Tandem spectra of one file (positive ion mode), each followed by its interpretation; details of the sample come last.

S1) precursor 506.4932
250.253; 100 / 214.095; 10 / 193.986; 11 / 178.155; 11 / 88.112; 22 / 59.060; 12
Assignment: C33H64NO2+; most likely C33H65NO3 as [M+H-H2O]+. No structure assigned. The spectrum may be mixed. Observed at 12.2 min. Collision energy 30.
Assigned peaks: 88.112 = C5H14N+; 250.253 = C17H32N+

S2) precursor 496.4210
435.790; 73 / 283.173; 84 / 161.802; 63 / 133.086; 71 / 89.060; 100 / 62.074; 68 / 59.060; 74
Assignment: Ion formula probably C26H58NO7+. This scan alone may not settle the call. Much of the strong signal is not assigned to this ion. Observed at 12.2 min. Collision energy 30.

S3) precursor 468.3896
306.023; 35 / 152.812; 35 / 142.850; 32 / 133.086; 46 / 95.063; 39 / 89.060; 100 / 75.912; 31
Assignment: Ion formula probably C24H54NO7+. This scan alone may not settle the call. Much of the strong signal is not assigned to this ion. Observed at 12.2 min. Collision energy 30.

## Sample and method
Mass spectrometer: Thermo Orbitrap ID-X Tribrid
Method: positive mode lipidomics, C18
Run type: pooled QC
Sample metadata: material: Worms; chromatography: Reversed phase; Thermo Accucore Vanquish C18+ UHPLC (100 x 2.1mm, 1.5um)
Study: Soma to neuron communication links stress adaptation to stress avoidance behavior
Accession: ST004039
